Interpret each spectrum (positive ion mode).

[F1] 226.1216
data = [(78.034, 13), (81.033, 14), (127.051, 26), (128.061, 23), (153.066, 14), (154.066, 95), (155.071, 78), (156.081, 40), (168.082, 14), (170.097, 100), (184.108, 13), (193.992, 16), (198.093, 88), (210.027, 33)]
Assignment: Tentative formulas, best first: C15H16NO+ 0.81. The first would be C15H15NO as [M+H]+. If C15H16NO+: fragment formulas: 198.093 C13H12NO+, 170.097 C12H12N+, 168.082 C12H10N+, 156.081 C11H10N+, 154.066 C11H8N+, 81.033 C5H5O+, 78.034 C5H4N+. It comes off at 6.8 min.

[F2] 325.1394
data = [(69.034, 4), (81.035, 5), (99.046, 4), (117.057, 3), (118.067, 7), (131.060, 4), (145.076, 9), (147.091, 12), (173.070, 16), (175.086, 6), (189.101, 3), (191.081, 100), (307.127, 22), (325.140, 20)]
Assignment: Likely Quinoxalinedione + 2Methyl +, Cc1cc2[nH]c(=O)c(=O)n(CC(O)C(O)C(O)CO)c2cc1C (C15H20N2O6, [M+H]+). Class: Diazanaphthalenes. (p = 0.76). It comes off at 6.8 min.
Annotated peaks: 81.035: C5H5O+ | 145.076: C9H9N2+ | 147.091: C9H11N2+ | 175.086: C10H11N2O+ | 191.081: C10H11N2O2+ (*n1c(=O)c(=O)[nH]c2cc(C)c(C)cc21) | 307.127: C15H19N2O5+ (loss of H2O) | 325.140: C15H21N2O6+ precursor
Chance of each structure for C15H20N2O6 [M+H]+: Quinoxalinedione + 2Methyl +, Cc1cc2[nH]c(=O)c(=O)n(CC(O)C(O)C(O)CO)c2cc1C 0.76 | Cc1cc2[nH]c(=O)c(=O)[nH]c2c(CC(O)C(O)C(O)CO)c1C 0.05 | not listed 0.19

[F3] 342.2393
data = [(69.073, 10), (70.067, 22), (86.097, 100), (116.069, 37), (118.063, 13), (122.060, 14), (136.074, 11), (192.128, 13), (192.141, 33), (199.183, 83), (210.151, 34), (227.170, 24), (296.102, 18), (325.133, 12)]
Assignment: The ion is C17H32N3O4+. This scan alone may not settle the call. It comes off at 6.8 min.

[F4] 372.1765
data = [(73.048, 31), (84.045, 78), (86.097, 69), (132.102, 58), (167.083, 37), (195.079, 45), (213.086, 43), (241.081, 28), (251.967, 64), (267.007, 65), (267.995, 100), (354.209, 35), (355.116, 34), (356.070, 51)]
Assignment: The ion is C16H26N3O7+. It comes off at 6.8 min.

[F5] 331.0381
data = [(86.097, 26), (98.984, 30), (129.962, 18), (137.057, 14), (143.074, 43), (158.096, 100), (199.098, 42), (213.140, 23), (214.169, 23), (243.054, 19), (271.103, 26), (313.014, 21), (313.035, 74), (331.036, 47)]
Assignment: Fragments with one fitting formula: 86.097 C5H12N+. Possible markers: 86.097 (leucine or isoleucine immonium). It comes off at 6.8 min.

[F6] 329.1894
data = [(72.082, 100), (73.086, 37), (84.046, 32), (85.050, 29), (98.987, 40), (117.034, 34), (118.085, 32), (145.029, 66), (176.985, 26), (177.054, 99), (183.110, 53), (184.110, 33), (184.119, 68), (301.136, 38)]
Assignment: Best ion formula, uncertain: C15H26N3O5+. What was isolated is the M+1 isotope of that ion. It comes off at 6.7 min.

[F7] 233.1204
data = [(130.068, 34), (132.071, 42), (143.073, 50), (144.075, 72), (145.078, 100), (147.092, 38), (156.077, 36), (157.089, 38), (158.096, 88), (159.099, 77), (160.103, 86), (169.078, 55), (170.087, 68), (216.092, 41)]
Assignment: No annotation. It comes off at 6.8 min.

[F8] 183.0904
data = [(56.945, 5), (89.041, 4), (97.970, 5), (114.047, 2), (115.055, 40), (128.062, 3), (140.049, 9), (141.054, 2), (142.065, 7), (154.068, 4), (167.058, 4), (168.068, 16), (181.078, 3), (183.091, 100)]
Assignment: Ion C12H11N2+, likely [M+H]+ of C12H10N2; structure open. This scan alone may not settle the call. (p = 0.90). It comes off at 6.8 min.
Annotated peaks: 115.055: C9H7+ (loss of C3H4N2) | 140.049: C10H6N+ (loss of C2H5N) | 142.065: C10H8N+ (loss of C2H3N) | 168.068: C11H8N2+• | 183.091: C12H11N2+ precursor

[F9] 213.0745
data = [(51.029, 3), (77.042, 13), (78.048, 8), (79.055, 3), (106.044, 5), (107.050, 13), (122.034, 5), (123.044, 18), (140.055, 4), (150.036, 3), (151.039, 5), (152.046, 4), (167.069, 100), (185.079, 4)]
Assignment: Best ion formula, uncertain: C10H13O5+. The call may need more than this one scan. It comes off at 6.7 min.

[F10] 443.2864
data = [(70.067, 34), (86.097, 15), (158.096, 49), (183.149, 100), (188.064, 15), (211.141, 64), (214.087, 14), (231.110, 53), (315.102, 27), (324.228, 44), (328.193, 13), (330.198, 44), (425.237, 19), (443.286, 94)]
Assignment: Ion C21H39N4O6+, likely [M+H]+ of C21H38N4O6; structure open. Class: Polypeptides. This scan alone may not settle the call. (p = 0.83). It comes off at 6.8 min.
Annotated peaks: 86.097: C5H12N+ | 158.096: C11H12N+ | 183.149: C10H19N2O+ | 188.064: C15H8+• | 211.141: C6H19N4O4+ | 214.087: C13H12NO2+ | 231.110: C8H15N4O4+ | 324.228: C17H30N3O3+ | 328.193: C20H26NO3+ | 443.286: C21H39N4O6+ precursor

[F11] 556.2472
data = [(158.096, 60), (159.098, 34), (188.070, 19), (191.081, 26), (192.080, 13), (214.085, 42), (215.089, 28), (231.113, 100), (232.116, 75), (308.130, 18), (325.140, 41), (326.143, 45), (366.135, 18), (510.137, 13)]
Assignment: Unassigned. It comes off at 6.8 min.

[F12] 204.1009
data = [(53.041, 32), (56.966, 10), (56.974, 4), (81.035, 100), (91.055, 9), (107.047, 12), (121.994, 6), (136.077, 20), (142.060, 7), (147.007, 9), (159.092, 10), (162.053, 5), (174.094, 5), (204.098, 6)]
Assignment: Best ion formula, uncertain: C12H14NO2+. Much of the strong signal is not assigned to this ion. It comes off at 6.8 min.

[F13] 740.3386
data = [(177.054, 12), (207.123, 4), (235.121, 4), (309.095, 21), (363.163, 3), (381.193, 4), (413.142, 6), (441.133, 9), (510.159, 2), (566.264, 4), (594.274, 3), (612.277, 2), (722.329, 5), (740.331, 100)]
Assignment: Neutral losses: H2O to 722.329. Tentative formulas, best first: C41H49F3NO8+ 0.83; C38H50N3O12+ 0.15. The first would be C41H48F3NO8 as [M+H]+. If C41H49F3NO8+: fragment formulas: 722.329 C41H47F3NO7+, 510.159 C27H25FNO8+, 207.123 C9H19O5+, 177.054 C10H9O3+. It comes off at 6.8 min.

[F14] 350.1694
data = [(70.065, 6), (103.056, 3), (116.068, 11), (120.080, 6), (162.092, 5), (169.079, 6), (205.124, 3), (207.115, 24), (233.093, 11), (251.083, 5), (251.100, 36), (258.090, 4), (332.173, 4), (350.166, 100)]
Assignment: Fragments with one fitting formula: 70.065 C4H8N+. Possible markers: 70.065 (proline immonium). It comes off at 6.8 min.

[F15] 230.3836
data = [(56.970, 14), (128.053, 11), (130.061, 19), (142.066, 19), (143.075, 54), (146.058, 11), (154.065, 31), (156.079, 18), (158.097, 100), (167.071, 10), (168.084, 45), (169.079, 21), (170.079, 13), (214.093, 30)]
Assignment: No confident match or formula. It comes off at 6.8 min.

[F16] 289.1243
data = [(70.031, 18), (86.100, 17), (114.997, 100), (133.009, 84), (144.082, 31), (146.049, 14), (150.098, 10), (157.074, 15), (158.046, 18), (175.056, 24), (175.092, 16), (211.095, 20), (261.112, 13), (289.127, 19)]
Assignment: No annotation. It comes off at 6.8 min.

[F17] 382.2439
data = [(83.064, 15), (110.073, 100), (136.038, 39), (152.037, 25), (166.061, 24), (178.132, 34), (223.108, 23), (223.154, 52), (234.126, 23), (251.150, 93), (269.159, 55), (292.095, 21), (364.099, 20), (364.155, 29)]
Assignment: Best ion formula, uncertain: C18H32N5O4+. (p = 0.57). It comes off at 6.8 min.
Annotated peaks: 136.038: C5H4N4O+• | 166.061: C7H8N3O2+ | 223.108: C11H15N2O3+ | 234.126: C14H18O3+• | 251.150: C12H19N4O2+
Chance of each structure for C18H31N5O4 [M+H]+: CCC(C)C(N)C(=O)NC(Cc1cnc[nH]1)C(=O)NC(C(=O)O)C(C)CC 0.09 | CC(C)CC(N)C(=O)NC(Cc1cnc[nH]1)C(=O)NC(CC(C)C)C(=O)O 0.08 | CCC(C)C(N)C(=O)NC(Cc1cnc[nH]1)C(=O)NC(CC(C)C)C(=O)O 0.08 | CCC(C)C(NC(=O)C(Cc1cnc[nH]1)NC(=O)C(N)CC(C)C)C(=O)O 0.07 | CCC(C)C(NC(=O)C(NC(=O)C(N)Cc1cnc[nH]1)C(C)CC)C(=O)O 0.07 | not listed 0.61

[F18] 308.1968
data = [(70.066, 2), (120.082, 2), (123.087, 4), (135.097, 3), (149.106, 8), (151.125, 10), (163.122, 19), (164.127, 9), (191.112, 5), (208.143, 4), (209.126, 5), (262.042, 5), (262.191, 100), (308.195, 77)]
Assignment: Neutral losses: CH2O2 to 262.191. Tentative formulas, best first: C16H26N3O3+ 0.36. It comes off at 6.8 min.

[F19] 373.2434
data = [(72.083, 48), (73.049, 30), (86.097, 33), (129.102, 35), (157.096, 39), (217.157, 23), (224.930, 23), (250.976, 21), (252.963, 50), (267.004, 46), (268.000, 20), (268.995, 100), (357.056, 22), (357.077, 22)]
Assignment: Fragments with one fitting formula: 86.097 C5H12N+. Possible markers: 86.097 (leucine or isoleucine immonium). It comes off at 6.8 min.

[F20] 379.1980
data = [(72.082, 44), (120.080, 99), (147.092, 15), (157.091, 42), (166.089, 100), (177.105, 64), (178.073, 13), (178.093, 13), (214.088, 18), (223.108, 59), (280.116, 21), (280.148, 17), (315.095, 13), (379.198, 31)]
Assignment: Ion C18H27N4O5+, likely [M+H]+ of C18H26N4O5; structure open. It comes off at 6.7 min.

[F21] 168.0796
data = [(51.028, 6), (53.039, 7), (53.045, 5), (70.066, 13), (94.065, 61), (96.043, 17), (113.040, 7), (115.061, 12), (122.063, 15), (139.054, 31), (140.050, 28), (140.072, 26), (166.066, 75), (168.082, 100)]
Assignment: Ion C12H10N+, likely [M+H]+ of C12H9N; structure open. It comes off at 6.8 min.

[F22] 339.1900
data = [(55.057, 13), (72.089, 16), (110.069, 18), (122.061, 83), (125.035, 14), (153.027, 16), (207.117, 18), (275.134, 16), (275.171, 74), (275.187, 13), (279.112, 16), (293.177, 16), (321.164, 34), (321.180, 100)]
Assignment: Neutral losses: H2O to 321.180. Tentative formulas, best first: C17H27N2O5+ 0.82. The first would be C17H26N2O5 as [M+H]+. If C17H27N2O5+: fragments: 321.180 C17H25N2O4+, 207.117 C16H15+, 125.035 C5H5N2O2+, 122.061 C7H8NO+. It comes off at 6.8 min.

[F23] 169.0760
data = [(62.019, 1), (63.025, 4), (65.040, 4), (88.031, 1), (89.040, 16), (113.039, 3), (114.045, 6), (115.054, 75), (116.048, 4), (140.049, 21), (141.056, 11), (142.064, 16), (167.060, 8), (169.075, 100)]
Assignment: Tentative formulas, best first: C11H9N2+ 0.94. The first would be C11H8N2 as [M+H]+. If C11H9N2+: fragment formulas: 140.049 C10H6N+, 115.054 C9H7+, 113.039 C9H5+, 89.040 C7H5+. It comes off at 6.8 min.

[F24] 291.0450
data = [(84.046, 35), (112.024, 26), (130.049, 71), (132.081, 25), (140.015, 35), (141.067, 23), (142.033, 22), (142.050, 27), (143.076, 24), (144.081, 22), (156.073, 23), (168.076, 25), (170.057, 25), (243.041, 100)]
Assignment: Fragments with one fitting formula: 144.081 C10H10N+, 132.081 C9H10N+. It comes off at 6.8 min.

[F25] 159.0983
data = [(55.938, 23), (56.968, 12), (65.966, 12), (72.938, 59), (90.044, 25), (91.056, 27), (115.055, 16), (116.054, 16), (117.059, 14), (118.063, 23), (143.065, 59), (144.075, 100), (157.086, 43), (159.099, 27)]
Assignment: Unassigned. It comes off at 6.8 min.

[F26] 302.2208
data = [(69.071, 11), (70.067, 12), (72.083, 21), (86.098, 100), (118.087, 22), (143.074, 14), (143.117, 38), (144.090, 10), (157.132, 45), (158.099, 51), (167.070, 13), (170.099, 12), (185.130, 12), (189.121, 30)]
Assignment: Fragments with one fitting formula: 86.098 C5H12N+, 69.071 C5H9+. Possible markers: 86.098 (leucine or isoleucine immonium). It comes off at 6.8 min.

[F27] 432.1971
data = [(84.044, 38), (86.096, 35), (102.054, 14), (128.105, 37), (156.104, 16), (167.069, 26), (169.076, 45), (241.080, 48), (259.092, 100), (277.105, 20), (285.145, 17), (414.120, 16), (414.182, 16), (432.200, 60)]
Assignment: Best ion formula, uncertain: C18H30N3O9+. (p = 0.54). It comes off at 6.8 min.
Annotated peaks: 84.044: C4H6NO+ | 86.096: C5H12N+ | 167.069: C7H9N3O2+• | 169.076: C11H9N2+ | 259.092: C10H15N2O6+ | 277.105: C10H17N2O7+ | 285.145: C13H21N2O5+ | 432.200: C18H30N3O9+ precursor

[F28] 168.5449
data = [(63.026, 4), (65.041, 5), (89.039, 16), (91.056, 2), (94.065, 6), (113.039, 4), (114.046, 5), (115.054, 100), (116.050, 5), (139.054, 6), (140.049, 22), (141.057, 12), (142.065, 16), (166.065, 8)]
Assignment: Unknown. It comes off at 6.8 min.

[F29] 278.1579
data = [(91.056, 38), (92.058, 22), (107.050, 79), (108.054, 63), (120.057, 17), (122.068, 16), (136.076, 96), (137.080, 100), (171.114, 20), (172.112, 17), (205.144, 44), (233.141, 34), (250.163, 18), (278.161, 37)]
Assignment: The ion is C15H21N2O3+. What was isolated is the M+1 isotope of that ion. (p = 0.91). It comes off at 6.8 min.

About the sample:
Source given for the study: vinegar
Acquired on: Agilent 5977B,  TripleTOF5600
This injection: material: commercial vinegar
Data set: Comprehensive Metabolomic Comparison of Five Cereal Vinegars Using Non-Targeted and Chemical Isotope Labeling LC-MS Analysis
Keywords: GC-MS, LC-MS
